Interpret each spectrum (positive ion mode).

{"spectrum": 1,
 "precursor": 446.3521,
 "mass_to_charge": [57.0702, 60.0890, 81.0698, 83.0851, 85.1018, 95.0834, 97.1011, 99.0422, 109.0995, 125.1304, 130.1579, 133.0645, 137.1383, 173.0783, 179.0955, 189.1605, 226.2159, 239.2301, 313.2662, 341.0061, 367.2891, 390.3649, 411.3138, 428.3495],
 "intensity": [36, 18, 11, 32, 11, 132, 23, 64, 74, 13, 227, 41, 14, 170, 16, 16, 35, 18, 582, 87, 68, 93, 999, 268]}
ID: Best ion formula, uncertain: C24H48NO6+. Class: Glycerolipids. A better scan would help confirm this. Retention 540 s.
Peak formulas, by exact mass: 133.0645: C9H9O+; 411.3138: C24H43O5+ (loss of H2O + NH3)

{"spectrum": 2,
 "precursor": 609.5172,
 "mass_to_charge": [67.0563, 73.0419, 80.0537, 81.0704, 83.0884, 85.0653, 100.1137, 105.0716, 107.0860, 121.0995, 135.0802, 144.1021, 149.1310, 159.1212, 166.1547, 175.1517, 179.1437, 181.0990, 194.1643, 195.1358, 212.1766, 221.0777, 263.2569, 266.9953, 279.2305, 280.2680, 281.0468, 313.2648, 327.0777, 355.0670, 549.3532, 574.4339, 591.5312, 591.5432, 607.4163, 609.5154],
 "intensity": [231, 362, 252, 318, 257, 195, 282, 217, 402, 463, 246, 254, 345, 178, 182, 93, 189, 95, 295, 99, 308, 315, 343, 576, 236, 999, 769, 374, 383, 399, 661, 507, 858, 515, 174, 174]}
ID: Fragments with one fitting formula: 107.0860 C8H11+, 100.1137 C6H14N+, 81.0704 C6H9+. No formula scored well. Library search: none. Retention 540 s.

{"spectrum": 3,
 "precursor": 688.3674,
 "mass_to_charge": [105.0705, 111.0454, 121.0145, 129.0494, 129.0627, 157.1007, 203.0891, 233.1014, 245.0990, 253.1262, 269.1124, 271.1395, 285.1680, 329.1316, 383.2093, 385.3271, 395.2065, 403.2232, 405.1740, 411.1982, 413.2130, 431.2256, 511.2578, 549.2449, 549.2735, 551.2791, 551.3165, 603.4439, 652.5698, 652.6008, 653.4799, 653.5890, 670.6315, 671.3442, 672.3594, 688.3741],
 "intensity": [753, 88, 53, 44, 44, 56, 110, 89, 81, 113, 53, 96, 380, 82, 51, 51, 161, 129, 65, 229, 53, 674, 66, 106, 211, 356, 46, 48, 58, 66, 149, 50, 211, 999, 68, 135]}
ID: Neutral losses: NH3 to 671.3442. Fragments with one fitting formula: 111.0454 C6H7O2+, 105.0705 C8H9+. Candidate ion formulas, none certain: C35H55NNaO11+, score 0.22; C32H54N3O13+, score 0.18. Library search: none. Retention 541 s.

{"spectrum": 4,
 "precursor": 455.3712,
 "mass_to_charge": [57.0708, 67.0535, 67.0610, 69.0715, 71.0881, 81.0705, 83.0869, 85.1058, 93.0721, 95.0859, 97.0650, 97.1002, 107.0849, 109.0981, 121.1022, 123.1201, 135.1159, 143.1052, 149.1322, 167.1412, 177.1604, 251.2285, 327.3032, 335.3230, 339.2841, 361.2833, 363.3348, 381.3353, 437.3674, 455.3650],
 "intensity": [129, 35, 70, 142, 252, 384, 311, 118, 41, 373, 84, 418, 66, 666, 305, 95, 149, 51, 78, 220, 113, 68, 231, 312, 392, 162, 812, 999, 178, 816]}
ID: Best ion formula, uncertain: C27H51O5+. Another ion of the same compound would help confirm this. Retention 541 s.
Peak formulas, by exact mass: 57.0708: C4H9+; 69.0715: C5H9+; 81.0705: C6H9+; 83.0869: C6H11+; 95.0859: C7H11+; 97.0650: C6H9O+; 97.1002: C7H13+; 107.0849: C8H11+; 121.1022: C9H13+; 135.1159: C10H15+; 143.1052: C8H15O2+; 149.1322: C11H17+; 327.3032: C24H39+; 381.3353: C24H45O3+ (loss of C3H6O2); 437.3674: C27H49O4+ (loss of H2O)

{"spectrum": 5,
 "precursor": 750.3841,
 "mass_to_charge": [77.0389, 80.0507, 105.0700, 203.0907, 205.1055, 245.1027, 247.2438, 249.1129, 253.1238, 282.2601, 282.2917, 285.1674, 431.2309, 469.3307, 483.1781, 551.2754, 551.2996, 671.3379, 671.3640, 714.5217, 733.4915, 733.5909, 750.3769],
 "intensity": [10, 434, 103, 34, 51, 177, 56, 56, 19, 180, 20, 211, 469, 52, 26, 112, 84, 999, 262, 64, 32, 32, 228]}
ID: Fragments with one fitting formula: 80.0507 C5H6N+. Candidate ion formulas, none certain: C42H56NO11+, score 0.11. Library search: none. Retention 541 s.

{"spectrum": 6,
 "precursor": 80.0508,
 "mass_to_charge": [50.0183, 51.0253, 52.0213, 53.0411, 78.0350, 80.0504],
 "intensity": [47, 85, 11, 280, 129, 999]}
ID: The ion is C5H6N+. Retention 542 s.

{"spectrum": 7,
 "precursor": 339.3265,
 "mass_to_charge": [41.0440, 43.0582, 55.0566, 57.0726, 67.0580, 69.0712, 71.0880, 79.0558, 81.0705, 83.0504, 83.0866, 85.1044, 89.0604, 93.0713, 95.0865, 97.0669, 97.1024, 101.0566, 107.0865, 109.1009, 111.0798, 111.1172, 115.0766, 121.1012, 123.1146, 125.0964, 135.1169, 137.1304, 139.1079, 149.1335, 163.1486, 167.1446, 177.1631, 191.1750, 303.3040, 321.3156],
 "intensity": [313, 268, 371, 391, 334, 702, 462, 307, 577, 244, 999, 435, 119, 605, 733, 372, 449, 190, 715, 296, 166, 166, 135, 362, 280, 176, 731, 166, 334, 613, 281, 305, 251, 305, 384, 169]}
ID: Ion C22H43O2+, likely [M+H]+ of C22H42O2; structure open. Retention 542 s.
Peak formulas, by exact mass: 69.0712: C5H9+; 79.0558: C6H7+; 81.0705: C6H9+; 83.0504: C5H7O+; 83.0866: C6H11+; 93.0713: C7H9+; 95.0865: C7H11+; 97.1024: C7H13+; 107.0865: C8H11+; 109.1009: C8H13+; 111.0798: C7H11O+; 111.1172: C8H15+; 115.0766: C6H11O2+; 121.1012: C9H13+; 125.0964: C8H13O+; 135.1169: C10H15+; 149.1335: C11H17+; 163.1486: C12H19+; 167.1446: C11H19O+; 177.1631: C13H21+; 303.3040: C22H39+ (loss of 2 H2O); 321.3156: C22H41O+ (loss of H2O)

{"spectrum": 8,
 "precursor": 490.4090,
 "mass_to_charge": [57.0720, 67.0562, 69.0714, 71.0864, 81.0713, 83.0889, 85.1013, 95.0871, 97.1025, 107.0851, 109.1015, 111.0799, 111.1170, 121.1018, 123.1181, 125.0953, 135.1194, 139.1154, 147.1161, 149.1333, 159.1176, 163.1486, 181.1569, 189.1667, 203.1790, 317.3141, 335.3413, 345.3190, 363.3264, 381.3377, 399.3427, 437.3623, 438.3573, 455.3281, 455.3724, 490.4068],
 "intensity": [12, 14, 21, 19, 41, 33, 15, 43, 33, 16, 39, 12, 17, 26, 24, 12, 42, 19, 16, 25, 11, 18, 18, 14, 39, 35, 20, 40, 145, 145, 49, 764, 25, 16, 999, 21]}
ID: A weak lead: MG 24:1;O2, C27H52O6, [M+NH4]+. Retention 542 s.
Peak formulas, by exact mass: 81.0713: C6H9+; 95.0871: C7H11+; 345.3190: C24H41O+; 363.3264: C24H43O2+; 381.3377: C24H45O3+; 437.3623: C27H49O4+ (loss of 2 H2O + NH3); 455.3724: C27H51O5+ (loss of H2O + NH3); 490.4068: precursor

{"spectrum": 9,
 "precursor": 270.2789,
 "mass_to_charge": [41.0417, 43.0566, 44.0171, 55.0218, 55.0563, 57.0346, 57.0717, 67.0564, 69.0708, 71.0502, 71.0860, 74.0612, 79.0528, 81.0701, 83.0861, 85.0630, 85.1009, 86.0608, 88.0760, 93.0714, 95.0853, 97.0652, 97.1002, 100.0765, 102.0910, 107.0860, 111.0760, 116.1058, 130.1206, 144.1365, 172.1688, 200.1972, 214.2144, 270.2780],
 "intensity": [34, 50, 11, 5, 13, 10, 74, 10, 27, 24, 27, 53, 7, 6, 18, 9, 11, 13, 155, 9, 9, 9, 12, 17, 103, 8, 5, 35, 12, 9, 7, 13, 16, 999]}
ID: [M+H]+ of C17H35NO; a weak lead is Heptadecanamide, CCCCCCCCCCCCCCCCC(N)=O or something close to it. Retention 542 s.
Candidates for C17H35NO [M+H]+, with the chance of each: Heptadecanamide, CCCCCCCCCCCCCCCCC(N)=O (55%); other (45%)
Peak formulas, by exact mass: 57.0346: C3H5O+; 69.0708: C5H9+; 71.0502: C4H7O+; 71.0860: C5H11+; 74.0612: C3H8NO+; 79.0528: C6H7+; 83.0861: C6H11+; 85.1009: C6H13+; 86.0608: C4H8NO+; 88.0760: C4H10NO+; 93.0714: C7H9+; 95.0853: C7H11+; 97.0652: C6H9O+; 97.1002: C7H13+; 100.0765: C5H10NO+; 102.0910: C5H12NO+; 107.0860: C8H11+; 116.1058: C6H14NO+; 172.1688: C10H22NO+ (loss of C7H14); 270.2780: precursor

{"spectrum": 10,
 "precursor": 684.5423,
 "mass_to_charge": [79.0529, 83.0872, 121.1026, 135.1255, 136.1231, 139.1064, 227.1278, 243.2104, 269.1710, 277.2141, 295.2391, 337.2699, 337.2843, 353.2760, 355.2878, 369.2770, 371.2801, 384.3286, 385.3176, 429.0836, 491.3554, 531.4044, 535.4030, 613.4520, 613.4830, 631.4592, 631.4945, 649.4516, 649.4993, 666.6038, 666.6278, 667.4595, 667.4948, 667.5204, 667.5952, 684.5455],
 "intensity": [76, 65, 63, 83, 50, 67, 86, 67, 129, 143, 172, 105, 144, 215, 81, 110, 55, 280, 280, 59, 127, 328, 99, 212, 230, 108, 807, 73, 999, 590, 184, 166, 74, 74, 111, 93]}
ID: Fragments with one fitting formula: 121.1026 C9H13+, 83.0872 C6H11+. No formula scored well. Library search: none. Retention 543 s.

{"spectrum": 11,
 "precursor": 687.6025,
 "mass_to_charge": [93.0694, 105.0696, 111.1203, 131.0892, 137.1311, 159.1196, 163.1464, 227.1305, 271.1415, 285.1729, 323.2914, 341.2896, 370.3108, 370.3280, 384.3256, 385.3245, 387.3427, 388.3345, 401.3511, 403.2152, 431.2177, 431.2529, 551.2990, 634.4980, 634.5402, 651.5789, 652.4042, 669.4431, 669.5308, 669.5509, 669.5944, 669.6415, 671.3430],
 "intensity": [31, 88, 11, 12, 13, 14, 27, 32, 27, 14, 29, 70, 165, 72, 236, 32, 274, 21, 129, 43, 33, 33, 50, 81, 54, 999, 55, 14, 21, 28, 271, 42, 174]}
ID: Neutral losses: H2O to 669.5944, 2 H2O to 651.5789. Candidate ion formulas, none certain: C43H79N2O4+, score 0.83. If right, neutral C43H78N2O4, [M+H]+. Assuming C43H79N2O4+: fragment formulas: 669.5944 C43H77N2O3+, 651.5789 C43H75N2O2+, 401.3511 C26H45N2O+, 384.3256 C26H42NO+, 370.3280 C22H44NO3+, 370.3108 C25H40NO+, 105.0696 C8H9+. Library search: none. Retention 543 s.

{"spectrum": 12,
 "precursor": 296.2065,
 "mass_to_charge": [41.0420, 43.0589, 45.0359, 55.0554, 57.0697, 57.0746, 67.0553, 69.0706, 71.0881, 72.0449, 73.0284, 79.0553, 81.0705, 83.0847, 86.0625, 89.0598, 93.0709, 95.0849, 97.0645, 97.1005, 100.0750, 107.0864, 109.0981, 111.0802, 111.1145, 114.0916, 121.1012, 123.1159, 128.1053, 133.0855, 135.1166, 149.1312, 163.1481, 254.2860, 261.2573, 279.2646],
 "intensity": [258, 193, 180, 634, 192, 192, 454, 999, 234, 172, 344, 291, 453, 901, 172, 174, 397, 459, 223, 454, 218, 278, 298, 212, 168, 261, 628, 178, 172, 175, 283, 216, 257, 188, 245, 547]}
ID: Fragments with one fitting formula: 107.0864 C8H11+, 97.1005 C7H13+, 93.0709 C7H9+, 89.0598 C4H9O2+, 83.0847 C6H11+, 81.0705 C6H9+, 79.0553 C6H7+, 73.0284 C3H5O2+, 72.0449 C3H6NO+, 69.0706 C5H9+, 67.0553 C5H7+, 57.0697 C4H9+, 55.0554 C4H7+. Commonly read as 89.0598 (polyethylene glycol unit), though other structures fit. Candidate ion formulas, none certain: C13H30NO6+, score 0.47. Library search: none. Retention 544 s.

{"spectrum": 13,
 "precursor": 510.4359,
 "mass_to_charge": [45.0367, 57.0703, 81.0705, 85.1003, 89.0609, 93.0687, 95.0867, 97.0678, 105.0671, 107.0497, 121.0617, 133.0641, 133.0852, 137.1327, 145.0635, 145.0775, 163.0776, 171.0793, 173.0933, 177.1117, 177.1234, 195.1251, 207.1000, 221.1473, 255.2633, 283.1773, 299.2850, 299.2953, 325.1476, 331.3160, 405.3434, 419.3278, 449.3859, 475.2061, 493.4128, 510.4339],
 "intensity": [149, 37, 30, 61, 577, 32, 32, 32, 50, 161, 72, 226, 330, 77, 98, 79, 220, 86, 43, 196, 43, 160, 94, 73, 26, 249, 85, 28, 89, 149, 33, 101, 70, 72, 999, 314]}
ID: Best ion formula, uncertain: C27H60NO7+. The call may need more than this one scan. Retention 544 s.
Candidates for C27H56O7 [M+NH4]+, with the chance of each: CCCCCCCCCCCCCCCOCCOCCOCCOCCOCCOCCO (32%); other (68%)
Peak formulas, by exact mass: 85.1003: C6H13+; 107.0497: C7H7O+; 133.0641: C9H9O+; 137.1327: C10H17+; 145.0635: C10H9O+; 283.1773: C12H27O7+; 449.3859: C25H53O6+ (loss of C2H7NO); 493.4128: C27H57O7+ (loss of NH3); 510.4339: precursor

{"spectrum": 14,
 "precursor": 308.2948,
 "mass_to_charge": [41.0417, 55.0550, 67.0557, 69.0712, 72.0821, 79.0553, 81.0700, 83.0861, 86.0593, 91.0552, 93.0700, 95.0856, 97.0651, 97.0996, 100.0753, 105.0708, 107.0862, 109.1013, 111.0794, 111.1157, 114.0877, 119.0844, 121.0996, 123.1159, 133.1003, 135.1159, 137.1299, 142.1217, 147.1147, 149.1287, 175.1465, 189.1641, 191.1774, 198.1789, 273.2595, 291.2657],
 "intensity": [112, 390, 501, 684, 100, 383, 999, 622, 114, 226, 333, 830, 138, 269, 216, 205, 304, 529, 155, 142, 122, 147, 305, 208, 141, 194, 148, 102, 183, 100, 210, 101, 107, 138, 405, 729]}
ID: Ion C20H38NO+, likely [M+H]+ of C20H37NO; structure open. Retention 544 s.
Peak formulas, by exact mass: 55.0550: C4H7+; 67.0557: C5H7+; 69.0712: C5H9+; 72.0821: C4H10N+; 79.0553: C6H7+; 81.0700: C6H9+; 83.0861: C6H11+; 86.0593: C4H8NO+; 91.0552: C7H7+; 93.0700: C7H9+; 95.0856: C7H11+; 97.0651: C6H9O+; 97.0996: C7H13+; 100.0753: C5H10NO+; 105.0708: C8H9+; 107.0862: C8H11+; 109.1013: C8H13+; 111.0794: C7H11O+; 111.1157: C8H15+; 119.0844: C9H11+; 121.0996: C9H13+; 123.1159: C9H15+; 133.1003: C10H13+; 135.1159: C10H15+; 142.1217: C8H16NO+; 273.2595: C20H33+ (loss of H2O + NH3); 291.2657: C20H35O+ (loss of NH3)

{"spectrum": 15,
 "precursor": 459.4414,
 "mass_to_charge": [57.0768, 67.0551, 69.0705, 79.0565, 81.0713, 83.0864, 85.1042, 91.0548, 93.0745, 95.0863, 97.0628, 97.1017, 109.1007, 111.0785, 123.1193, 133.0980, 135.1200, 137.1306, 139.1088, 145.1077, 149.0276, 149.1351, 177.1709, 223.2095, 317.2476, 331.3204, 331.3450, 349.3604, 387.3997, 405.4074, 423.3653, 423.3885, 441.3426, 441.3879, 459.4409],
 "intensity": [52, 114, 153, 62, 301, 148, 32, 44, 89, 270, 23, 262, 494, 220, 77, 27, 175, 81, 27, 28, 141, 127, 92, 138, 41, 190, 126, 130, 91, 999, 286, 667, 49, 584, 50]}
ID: Neutral losses: 3 H2O to 405.4074. Fragments with one fitting formula: 97.1017 C7H13+, 95.0863 C7H11+, 83.0864 C6H11+, 81.0713 C6H9+, 69.0705 C5H9+, 67.0551 C5H7+. No formula scored well. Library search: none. Retention 545 s.

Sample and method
Source given for the study: unidentified soil organisms
Acquired on: TripleTOF 5600
Method: positive mode, TripleTOF 5600
Material: soil
Dataset: Nitrogen deposition soil samples
Tags: untargeted soil metabolomics
